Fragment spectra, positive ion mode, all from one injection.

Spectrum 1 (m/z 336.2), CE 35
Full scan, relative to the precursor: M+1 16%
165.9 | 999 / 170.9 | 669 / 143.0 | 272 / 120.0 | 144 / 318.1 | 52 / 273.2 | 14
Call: Tentative composition C17H26N3O4+. The call may need more than this one scan. RT = 2585 s

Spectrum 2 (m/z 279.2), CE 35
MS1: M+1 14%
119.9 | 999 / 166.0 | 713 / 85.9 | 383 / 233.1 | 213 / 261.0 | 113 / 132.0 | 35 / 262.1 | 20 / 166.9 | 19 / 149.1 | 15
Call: Tentative composition C15H23N2O3+. The call may need more than this one scan. RT = 2474 s

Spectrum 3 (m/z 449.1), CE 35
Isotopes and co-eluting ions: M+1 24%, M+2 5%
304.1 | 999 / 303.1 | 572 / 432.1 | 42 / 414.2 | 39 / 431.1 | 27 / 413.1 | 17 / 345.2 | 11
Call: Tentative composition C21H21O11+. The call may need more than this one scan. RT = 2871 s

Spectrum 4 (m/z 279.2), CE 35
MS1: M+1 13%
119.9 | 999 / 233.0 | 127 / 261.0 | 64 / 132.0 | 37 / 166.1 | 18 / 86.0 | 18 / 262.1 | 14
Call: Tentative composition C15H23N2O3+. The call may need more than this one scan. RT = 2468 s

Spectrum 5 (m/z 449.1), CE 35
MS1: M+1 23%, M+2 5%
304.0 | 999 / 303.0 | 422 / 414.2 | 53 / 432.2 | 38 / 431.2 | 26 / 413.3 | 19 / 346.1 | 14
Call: Tentative composition C21H21O11+. The call may need more than this one scan. Estimated probability 0.74. RT = 2867 s

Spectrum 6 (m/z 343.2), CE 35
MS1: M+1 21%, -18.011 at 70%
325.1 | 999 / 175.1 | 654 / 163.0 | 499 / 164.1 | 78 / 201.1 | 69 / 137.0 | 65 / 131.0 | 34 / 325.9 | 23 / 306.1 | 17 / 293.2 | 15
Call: Tentative composition C20H23O5+. The call may need more than this one scan. RT = 2568 s

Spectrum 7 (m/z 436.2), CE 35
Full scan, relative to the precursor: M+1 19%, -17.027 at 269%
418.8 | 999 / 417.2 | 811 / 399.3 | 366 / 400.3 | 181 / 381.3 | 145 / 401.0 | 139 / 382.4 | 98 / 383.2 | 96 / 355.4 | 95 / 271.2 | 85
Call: Tentative composition C19H34NO10+. The call may need more than this one scan. RT = 3040 s

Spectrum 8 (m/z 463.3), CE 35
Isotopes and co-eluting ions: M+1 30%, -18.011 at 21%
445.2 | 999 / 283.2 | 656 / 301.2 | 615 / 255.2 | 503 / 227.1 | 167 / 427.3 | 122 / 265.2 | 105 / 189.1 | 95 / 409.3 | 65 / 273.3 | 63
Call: Tentative composition C26H39O7+. The call may need more than this one scan. RT = 3112 s

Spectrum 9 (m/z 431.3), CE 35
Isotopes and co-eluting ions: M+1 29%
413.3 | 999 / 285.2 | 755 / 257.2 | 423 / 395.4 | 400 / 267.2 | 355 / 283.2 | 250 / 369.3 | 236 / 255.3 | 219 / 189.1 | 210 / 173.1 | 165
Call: Tentative composition C24H40NaO5+. The call may need more than this one scan. RT = 3284 s

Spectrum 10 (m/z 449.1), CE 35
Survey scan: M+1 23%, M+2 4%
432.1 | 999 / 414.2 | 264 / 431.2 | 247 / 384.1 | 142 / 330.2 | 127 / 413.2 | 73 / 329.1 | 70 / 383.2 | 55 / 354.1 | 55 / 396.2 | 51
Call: Tentative composition C21H21O11+. The call may need more than this one scan. RT = 2497 s

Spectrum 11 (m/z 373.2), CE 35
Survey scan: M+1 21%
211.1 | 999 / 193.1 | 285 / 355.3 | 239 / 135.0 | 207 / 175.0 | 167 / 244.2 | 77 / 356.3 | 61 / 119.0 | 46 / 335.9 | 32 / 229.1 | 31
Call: Tentative composition C19H33O7+. The call may need more than this one scan. RT = 2825 s

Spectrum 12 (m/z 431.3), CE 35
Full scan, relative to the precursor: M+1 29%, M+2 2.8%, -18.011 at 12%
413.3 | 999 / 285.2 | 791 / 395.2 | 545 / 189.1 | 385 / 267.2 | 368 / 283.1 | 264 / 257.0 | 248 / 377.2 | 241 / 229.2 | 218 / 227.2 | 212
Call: Tentative composition C24H40NaO5+. The call may need more than this one scan. RT = 3318 s

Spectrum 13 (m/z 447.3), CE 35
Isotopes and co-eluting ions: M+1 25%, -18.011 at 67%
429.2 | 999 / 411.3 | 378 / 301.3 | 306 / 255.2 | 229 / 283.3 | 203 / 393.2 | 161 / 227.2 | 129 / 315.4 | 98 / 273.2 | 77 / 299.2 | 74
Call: Tentative composition C26H39O6+. The call may need more than this one scan. RT = 3302 s

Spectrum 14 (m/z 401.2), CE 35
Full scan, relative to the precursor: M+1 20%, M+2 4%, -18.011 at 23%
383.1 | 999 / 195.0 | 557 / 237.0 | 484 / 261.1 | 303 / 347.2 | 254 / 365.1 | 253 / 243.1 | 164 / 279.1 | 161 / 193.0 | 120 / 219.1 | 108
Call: Tentative composition C19H29O9+. The call may need more than this one scan. RT = 3035 s

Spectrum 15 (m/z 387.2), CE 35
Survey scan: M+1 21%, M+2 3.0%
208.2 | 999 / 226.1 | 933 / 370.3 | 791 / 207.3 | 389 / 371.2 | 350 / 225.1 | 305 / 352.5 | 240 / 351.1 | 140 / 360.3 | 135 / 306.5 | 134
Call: Tentative composition C19H31O8+. The call may need more than this one scan. RT = 2412 s

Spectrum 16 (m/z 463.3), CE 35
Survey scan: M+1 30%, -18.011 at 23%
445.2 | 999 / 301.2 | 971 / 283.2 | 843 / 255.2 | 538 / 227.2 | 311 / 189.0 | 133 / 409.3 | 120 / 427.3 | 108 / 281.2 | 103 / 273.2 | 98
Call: Tentative composition C26H39O7+. The call may need more than this one scan. RT = 3004 s

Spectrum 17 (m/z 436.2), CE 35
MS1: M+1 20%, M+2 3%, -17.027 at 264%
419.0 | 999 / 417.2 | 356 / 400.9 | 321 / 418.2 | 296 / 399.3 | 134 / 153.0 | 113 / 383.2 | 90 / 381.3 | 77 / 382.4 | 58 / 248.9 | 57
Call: Tentative composition C19H34NO10+. The call may need more than this one scan. RT = 3038 s

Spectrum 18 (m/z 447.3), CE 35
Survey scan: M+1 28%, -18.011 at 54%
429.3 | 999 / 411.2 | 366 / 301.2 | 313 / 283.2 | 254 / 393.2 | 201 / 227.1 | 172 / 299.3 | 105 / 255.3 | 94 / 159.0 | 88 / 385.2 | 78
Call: Tentative composition C26H39O6+. The call may need more than this one scan. RT = 3346 s

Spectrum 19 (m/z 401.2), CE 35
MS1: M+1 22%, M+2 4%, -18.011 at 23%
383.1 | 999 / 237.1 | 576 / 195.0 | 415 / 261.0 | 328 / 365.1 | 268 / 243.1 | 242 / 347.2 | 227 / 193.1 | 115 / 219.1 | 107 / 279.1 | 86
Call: Tentative composition C19H29O9+. The call may need more than this one scan. RT = 3040 s

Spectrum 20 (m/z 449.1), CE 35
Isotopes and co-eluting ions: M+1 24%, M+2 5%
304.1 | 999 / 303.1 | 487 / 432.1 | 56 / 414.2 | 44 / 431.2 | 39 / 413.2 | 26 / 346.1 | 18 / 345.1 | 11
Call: Tentative composition C21H21O11+. The call may need more than this one scan. Estimated probability 0.75. RT = 2863 s

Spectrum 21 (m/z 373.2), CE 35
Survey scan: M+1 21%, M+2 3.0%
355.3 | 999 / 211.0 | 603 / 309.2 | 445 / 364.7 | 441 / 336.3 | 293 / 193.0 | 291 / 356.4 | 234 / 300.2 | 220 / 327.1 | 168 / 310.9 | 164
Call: Tentative composition C19H33O7+. The call may need more than this one scan. RT = 2834 s

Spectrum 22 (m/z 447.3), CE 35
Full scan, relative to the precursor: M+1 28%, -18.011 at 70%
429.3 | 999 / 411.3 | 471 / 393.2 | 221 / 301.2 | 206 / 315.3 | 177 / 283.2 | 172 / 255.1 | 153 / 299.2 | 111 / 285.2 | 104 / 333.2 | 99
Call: Tentative composition C26H39O6+. The call may need more than this one scan. RT = 3318 s

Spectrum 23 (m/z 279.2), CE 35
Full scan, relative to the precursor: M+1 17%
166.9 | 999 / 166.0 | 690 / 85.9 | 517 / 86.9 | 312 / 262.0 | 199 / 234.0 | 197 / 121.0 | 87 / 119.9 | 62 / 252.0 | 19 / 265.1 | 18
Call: Tentative composition C15H23N2O3+. The call may need more than this one scan. RT = 2486 s

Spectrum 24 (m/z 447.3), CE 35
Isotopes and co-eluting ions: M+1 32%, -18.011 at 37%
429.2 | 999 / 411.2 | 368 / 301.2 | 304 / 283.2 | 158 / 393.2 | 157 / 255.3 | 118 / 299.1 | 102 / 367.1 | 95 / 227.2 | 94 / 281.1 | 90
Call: Tentative composition C26H39O6+. The call may need more than this one scan. RT = 3276 s

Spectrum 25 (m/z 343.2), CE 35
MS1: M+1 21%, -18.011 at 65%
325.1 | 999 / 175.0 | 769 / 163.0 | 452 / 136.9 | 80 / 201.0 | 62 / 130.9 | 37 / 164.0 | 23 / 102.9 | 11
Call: Tentative composition C20H23O5+. The call may need more than this one scan. RT = 2565 s

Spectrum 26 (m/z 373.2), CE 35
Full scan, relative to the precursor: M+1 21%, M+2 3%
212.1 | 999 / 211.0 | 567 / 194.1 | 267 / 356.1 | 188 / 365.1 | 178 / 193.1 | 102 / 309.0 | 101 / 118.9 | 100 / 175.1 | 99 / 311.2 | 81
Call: Tentative composition C19H33O7+. The call may need more than this one scan. RT = 2830 s

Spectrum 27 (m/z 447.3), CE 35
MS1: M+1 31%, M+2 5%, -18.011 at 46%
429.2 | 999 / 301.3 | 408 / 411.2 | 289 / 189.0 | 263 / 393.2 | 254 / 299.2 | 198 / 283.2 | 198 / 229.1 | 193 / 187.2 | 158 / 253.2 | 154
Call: Tentative composition C26H39O6+. The call may need more than this one scan. RT = 3371 s

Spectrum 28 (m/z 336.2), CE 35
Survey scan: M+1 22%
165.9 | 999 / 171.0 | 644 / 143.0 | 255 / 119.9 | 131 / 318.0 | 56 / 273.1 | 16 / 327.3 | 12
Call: Tentative composition C17H26N3O4+. The call may need more than this one scan. RT = 2582 s

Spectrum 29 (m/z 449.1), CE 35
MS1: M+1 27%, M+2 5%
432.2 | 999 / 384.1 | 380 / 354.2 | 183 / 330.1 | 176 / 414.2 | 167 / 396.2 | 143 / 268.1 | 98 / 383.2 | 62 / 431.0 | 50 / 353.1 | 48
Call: Tentative composition C21H21O11+. The call may need more than this one scan. RT = 2448 s

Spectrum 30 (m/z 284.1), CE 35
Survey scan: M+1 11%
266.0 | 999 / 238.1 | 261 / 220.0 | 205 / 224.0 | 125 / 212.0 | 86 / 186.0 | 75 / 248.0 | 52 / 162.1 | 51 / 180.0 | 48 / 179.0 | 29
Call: Tentative composition C13H18NO4S+. The call may need more than this one scan. RT = 2582 s

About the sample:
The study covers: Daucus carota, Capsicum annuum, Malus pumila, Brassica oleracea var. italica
Mass spectrometer: LTQ-FT (Thermo Fisher Scientific)
This injection: organism: Capsicum annuum; tissue: fruit; isolate: KDRI2022_SE62_KP008
Study: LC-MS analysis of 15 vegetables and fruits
